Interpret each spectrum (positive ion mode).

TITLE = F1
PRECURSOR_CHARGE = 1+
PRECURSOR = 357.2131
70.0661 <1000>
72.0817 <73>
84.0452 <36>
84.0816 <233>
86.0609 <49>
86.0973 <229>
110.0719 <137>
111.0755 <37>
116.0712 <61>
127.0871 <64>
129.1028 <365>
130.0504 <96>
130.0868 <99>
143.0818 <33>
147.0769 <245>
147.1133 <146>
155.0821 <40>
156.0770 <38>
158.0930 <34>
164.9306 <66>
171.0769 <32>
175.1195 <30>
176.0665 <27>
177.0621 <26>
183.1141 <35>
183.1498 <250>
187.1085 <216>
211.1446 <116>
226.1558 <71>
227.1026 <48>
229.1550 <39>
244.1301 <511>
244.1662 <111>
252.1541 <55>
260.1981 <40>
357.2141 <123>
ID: Ion formula probably C16H29N4O5+. Confidence 0.76. Retention time: 0.7 min.
Peak assignments: 70.0661 C4H8N+; 72.0817 C4H10N+; 84.0816 C5H10N+; 86.0609 C4H8NO+; 86.0973 C5H12N+; 110.0719 C5H8N3+; 116.0712 C5H10NO2+; 127.0871 C6H11N2O+; 129.1028 C6H13N2O+; 130.0504 C5H8NO3+; 130.0868 C6H12NO2+; 147.0769 C5H11N2O3+; 147.1133 C6H15N2O2+; 183.1498 C10H19N2O+; 187.1085 C8H15N2O3+; 211.1446 C11H19N2O2+; 226.1558 C11H20N3O2+; 227.1026 C10H15N2O4+; 244.1301 C10H18N3O4+; 244.1662 C11H22N3O3+; 260.1981 C12H26N3O3+ (C4H3NO2 lost); 357.2141 C16H29N4O5+ precursor

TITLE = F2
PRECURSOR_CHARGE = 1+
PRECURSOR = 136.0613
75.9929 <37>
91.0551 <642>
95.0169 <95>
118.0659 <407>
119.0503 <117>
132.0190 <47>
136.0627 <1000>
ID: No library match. No formula scored well. Retention time: 10.3 min.

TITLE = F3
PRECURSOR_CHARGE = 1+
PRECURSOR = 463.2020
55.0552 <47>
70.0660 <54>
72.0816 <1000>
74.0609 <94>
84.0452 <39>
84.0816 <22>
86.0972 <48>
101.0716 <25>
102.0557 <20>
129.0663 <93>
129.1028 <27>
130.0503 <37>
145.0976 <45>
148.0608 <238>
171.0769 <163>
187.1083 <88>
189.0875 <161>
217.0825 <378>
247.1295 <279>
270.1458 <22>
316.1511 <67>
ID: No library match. Ranked ion formulas (unconfirmed): C22H31N4O5S+ (97% of fragment height). Small ions: 171.0769 C7H11N2O3+, 129.0663 C5H9N2O2+, 74.0609 C3H8NO+, 72.0816 C4H10N+, 70.0660 C4H8N+. Retention time: 1.0 min.

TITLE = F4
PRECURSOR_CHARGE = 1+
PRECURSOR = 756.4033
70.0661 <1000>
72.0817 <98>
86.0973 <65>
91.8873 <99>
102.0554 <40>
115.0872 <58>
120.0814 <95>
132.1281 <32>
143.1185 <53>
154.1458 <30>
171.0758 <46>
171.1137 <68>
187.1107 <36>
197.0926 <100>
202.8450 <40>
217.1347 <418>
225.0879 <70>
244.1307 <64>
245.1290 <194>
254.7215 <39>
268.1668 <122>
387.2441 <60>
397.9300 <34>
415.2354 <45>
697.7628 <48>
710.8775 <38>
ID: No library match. No formula scored well. Small ions: 171.1137 C8H15N2O2+, 143.1185 C7H15N2O+, 120.0814 C8H10N+, 115.0872 C5H11N2O+, 86.0973 C5H12N+. Retention time: 6.4 min.

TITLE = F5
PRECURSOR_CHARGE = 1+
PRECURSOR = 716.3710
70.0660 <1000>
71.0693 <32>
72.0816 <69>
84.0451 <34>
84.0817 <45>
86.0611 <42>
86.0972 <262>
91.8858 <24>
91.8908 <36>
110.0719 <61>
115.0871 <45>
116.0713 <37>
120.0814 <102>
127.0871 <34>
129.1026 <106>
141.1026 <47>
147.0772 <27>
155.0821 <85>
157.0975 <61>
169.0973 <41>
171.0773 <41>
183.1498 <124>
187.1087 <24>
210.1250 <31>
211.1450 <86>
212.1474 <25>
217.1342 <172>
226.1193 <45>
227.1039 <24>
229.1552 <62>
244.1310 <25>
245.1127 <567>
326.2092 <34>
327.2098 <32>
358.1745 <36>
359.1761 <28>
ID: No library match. No formula scored well. Small ions: 157.0975 C7H13N2O2+, 155.0821 C7H11N2O2+, 129.1026 C6H13N2O+, 120.0814 C8H10N+, 110.0719 C5H8N3+, 86.0972 C5H12N+, 72.0816 C4H10N+. Often a marker: 86.0972 (leucine or isoleucine immonium); isomers are possible. Retention time: 4.7 min.

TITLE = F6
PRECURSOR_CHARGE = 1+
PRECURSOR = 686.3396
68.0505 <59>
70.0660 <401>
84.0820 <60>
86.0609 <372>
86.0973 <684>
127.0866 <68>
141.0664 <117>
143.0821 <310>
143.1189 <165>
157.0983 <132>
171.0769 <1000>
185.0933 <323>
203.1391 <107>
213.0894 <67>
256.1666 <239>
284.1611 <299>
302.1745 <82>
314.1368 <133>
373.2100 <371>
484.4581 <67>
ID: Likely formula C29H47N7O12 ([M+H]+, ion C29H48N7O12+). Confidence 0.71. Retention time: 2.5 min.
Peak assignments: 68.0505 C4H6N+; 70.0660 C4H8N+; 84.0820 C5H10N+; 86.0609 C4H8NO+; 86.0973 C5H12N+; 127.0866 C6H11N2O+; 141.0664 C6H9N2O2+; 143.0821 C6H11N2O2+; 143.1189 C7H15N2O+; 157.0983 C7H13N2O2+; 171.0769 C7H11N2O3+; 185.0933 C8H13N2O3+; 203.1391 C9H19N2O3+; 213.0894 C10H9N6+; 256.1666 C12H22N3O3+; 284.1611 C13H22N3O4+; 302.1745 C14H20N7O+; 373.2100 C16H29N4O6+

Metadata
Source: Bifidobacterium longum
Mass spectrometer: Q Exactive
Preparation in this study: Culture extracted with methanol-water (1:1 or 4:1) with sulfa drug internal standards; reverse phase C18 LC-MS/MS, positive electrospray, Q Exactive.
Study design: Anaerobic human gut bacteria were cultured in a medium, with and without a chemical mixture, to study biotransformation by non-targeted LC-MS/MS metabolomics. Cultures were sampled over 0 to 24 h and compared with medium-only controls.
Run details: treatment: chemical mixture added; method: C18 reverse phase, positive ESI, Q Exactive; time: 18 h; extract: methanol-water 1:1; strain: ATCC 15697
Title: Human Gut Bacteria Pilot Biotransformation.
Tags: biotransformation, hamburger
